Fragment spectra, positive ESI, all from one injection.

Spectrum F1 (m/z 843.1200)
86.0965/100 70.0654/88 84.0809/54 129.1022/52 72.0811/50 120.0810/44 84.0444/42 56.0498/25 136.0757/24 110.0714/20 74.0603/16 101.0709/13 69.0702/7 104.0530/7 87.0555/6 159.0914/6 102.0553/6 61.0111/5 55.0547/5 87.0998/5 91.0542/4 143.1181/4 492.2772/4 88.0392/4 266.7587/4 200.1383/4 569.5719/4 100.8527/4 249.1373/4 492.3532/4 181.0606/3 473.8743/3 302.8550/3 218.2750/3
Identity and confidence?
Small ions: 159.0914 C10H11N2+, 136.0757 C8H10NO+, 129.1022 C6H13N2O+, 120.0810 C8H10N+, 110.0714 C5H8N3+, 102.0553 C4H8NO2+, 101.0709 C4H9N2O+, 87.0555 C3H7N2O+, 86.0965 C5H12N+, 84.0809 C5H10N+, 84.0444 C4H6NO+, 74.0603 C3H8NO+, 72.0811 C4H10N+, 70.0654 C4H8N+, 69.0702 C5H9+, 56.0498 C3H6N+. Commonly read as 136.0757 (tyrosine immonium), 120.0810 (phenylalanine immonium), 110.0714 (histidine immonium), though other structures fit. Retention 294 s.

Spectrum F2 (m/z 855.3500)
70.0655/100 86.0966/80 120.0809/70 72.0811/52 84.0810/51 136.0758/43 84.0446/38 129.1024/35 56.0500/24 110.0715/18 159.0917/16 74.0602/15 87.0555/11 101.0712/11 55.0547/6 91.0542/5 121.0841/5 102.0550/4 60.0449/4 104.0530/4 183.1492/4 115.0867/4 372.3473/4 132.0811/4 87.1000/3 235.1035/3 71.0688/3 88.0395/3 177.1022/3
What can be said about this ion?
Small ions: 159.0917 C10H11N2+, 136.0758 C8H10NO+, 129.1024 C6H13N2O+, 120.0809 C8H10N+, 110.0715 C5H8N3+, 101.0712 C4H9N2O+, 91.0542 C7H7+, 87.0555 C3H7N2O+, 86.0966 C5H12N+, 84.0810 C5H10N+, 84.0446 C4H6NO+, 74.0602 C3H8NO+, 72.0811 C4H10N+, 70.0655 C4H8N+, 56.0500 C3H6N+, 55.0547 C4H7+. Commonly read as 159.0917 (tryptophan immonium), 136.0758 (tyrosine immonium), 120.0809 (phenylalanine immonium), though other structures fit. Retention 320 s.

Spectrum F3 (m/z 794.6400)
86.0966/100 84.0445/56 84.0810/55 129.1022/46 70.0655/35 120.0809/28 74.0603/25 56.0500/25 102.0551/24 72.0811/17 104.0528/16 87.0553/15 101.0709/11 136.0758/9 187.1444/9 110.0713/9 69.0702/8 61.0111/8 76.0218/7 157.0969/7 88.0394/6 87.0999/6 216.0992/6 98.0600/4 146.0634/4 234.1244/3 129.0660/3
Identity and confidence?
Small ions: 136.0758 C8H10NO+, 129.1022 C6H13N2O+, 120.0809 C8H10N+, 110.0713 C5H8N3+, 102.0551 C4H8NO2+, 101.0709 C4H9N2O+, 88.0394 C3H6NO2+, 87.0553 C3H7N2O+, 86.0966 C5H12N+, 84.0810 C5H10N+, 84.0445 C4H6NO+, 74.0603 C3H8NO+, 72.0811 C4H10N+, 70.0655 C4H8N+, 69.0702 C5H9+, 56.0500 C3H6N+. Commonly read as 120.0809 (phenylalanine immonium), 86.0966 (leucine or isoleucine immonium), 84.0810 (lysine or pipecolate immonium), though other structures fit. Retention 718 s.

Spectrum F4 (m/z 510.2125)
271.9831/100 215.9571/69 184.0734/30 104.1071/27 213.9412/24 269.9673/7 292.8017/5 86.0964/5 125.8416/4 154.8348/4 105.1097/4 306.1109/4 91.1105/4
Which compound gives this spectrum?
Small ions: 104.1071 C5H14NO+, 86.0964 C5H12N+. Commonly read as 104.1071 (choline), though other structures fit. Retention 370 s.

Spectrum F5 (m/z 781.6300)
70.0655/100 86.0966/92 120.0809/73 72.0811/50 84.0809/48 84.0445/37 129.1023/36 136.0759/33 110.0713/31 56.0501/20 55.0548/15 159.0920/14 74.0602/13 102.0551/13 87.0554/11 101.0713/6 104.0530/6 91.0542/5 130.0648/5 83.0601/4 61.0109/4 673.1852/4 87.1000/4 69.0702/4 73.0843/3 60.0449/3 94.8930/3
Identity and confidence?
Small ions: 159.0920 C10H11N2+, 136.0759 C8H10NO+, 129.1023 C6H13N2O+, 120.0809 C8H10N+, 110.0713 C5H8N3+, 102.0551 C4H8NO2+, 101.0713 C4H9N2O+, 87.0554 C3H7N2O+, 86.0966 C5H12N+, 84.0809 C5H10N+, 84.0445 C4H6NO+, 74.0602 C3H8NO+, 72.0811 C4H10N+, 70.0655 C4H8N+, 56.0501 C3H6N+, 55.0548 C4H7+. Commonly read as 136.0759 (tyrosine immonium), 120.0809 (phenylalanine immonium), 110.0713 (histidine immonium), though other structures fit. Retention 314 s.

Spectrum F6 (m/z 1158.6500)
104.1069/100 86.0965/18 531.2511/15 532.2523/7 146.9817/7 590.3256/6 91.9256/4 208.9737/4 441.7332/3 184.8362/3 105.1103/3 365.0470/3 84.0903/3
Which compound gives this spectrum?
Small ions: 104.1069 C5H14NO+, 86.0965 C5H12N+. Commonly read as 104.1069 (choline), 86.0965 (leucine or isoleucine immonium), though other structures fit. Retention 365 s.

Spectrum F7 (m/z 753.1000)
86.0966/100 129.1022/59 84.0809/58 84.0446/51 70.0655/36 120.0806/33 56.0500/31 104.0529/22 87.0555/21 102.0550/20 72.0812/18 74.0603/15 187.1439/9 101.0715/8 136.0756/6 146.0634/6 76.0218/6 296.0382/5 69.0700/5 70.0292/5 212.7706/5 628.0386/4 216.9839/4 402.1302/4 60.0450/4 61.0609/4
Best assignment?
Small ions: 136.0756 C8H10NO+, 129.1022 C6H13N2O+, 120.0806 C8H10N+, 102.0550 C4H8NO2+, 101.0715 C4H9N2O+, 87.0555 C3H7N2O+, 86.0966 C5H12N+, 84.0809 C5H10N+, 84.0446 C4H6NO+, 74.0603 C3H8NO+, 72.0812 C4H10N+, 70.0655 C4H8N+, 56.0500 C3H6N+. Commonly read as 120.0806 (phenylalanine immonium), 86.0966 (leucine or isoleucine immonium), 84.0809 (lysine or pipecolate immonium), though other structures fit. Retention 344 s.

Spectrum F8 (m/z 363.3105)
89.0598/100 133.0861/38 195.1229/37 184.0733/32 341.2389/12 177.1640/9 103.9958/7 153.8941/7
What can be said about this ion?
Candidate ion formulas, none certain: C20H43O5+ (score 0.84, explains 78%). The first would be C20H42O5 as [M+H]+. Under C20H43O5+: fragments: 195.1229 C8H19O5+, 177.1640 C13H21+. Retention 411 s.

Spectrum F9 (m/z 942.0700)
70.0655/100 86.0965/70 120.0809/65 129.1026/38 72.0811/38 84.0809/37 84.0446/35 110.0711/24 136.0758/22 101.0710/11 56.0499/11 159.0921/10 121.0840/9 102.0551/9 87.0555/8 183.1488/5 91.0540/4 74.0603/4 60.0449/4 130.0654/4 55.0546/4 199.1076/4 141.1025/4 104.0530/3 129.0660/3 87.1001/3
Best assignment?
Small ions: 159.0921 C10H11N2+, 136.0758 C8H10NO+, 129.1026 C6H13N2O+, 120.0809 C8H10N+, 110.0711 C5H8N3+, 102.0551 C4H8NO2+, 101.0710 C4H9N2O+, 87.0555 C3H7N2O+, 86.0965 C5H12N+, 84.0809 C5H10N+, 84.0446 C4H6NO+, 72.0811 C4H10N+, 70.0655 C4H8N+, 56.0499 C3H6N+. Commonly read as 136.0758 (tyrosine immonium), 120.0809 (phenylalanine immonium), 110.0711 (histidine immonium), though other structures fit. Retention 315 s.

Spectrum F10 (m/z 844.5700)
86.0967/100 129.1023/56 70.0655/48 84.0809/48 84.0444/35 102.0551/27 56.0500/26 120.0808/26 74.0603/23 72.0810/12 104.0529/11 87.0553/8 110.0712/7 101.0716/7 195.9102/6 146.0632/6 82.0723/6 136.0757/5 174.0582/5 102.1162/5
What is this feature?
Small ions: 136.0757 C8H10NO+, 129.1023 C6H13N2O+, 120.0808 C8H10N+, 110.0712 C5H8N3+, 102.0551 C4H8NO2+, 101.0716 C4H9N2O+, 87.0553 C3H7N2O+, 86.0967 C5H12N+, 84.0809 C5H10N+, 84.0444 C4H6NO+, 74.0603 C3H8NO+, 72.0810 C4H10N+, 70.0655 C4H8N+, 56.0500 C3H6N+. Commonly read as 120.0808 (phenylalanine immonium), 86.0967 (leucine or isoleucine immonium), 84.0809 (lysine or pipecolate immonium), though other structures fit. Retention 720 s.

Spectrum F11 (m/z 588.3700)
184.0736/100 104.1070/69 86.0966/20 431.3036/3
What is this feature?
Small ions: 104.1070 C5H14NO+, 86.0966 C5H12N+. Commonly read as 104.1070 (choline), though other structures fit. Candidate ion formulas, none certain: C37H50NO5+ (score 0.13, explains 94%). Retention 331 s.

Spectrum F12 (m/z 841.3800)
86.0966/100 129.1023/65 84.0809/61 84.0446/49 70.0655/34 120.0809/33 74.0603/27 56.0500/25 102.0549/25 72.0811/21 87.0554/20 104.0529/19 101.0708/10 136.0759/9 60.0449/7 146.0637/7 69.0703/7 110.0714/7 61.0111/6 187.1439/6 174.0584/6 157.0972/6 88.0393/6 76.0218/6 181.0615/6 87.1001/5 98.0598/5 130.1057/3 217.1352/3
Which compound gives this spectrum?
Small ions: 157.0972 C7H13N2O2+, 136.0759 C8H10NO+, 129.1023 C6H13N2O+, 120.0809 C8H10N+, 110.0714 C5H8N3+, 102.0549 C4H8NO2+, 101.0708 C4H9N2O+, 88.0393 C3H6NO2+, 87.0554 C3H7N2O+, 86.0966 C5H12N+, 84.0809 C5H10N+, 84.0446 C4H6NO+, 74.0603 C3H8NO+, 72.0811 C4H10N+, 70.0655 C4H8N+, 69.0703 C5H9+, 60.0449 C2H6NO+, 56.0500 C3H6N+. Commonly read as 120.0809 (phenylalanine immonium), 86.0966 (leucine or isoleucine immonium), 84.0809 (lysine or pipecolate immonium), though other structures fit. Retention 718 s.

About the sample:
Source: Mus musculus
Acquired on: Q Exactive
Material: pancreas
Method: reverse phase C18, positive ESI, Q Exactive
Extract: methanol-water (1:1)
Data set: ABX 3D Mouse Plates 1-16
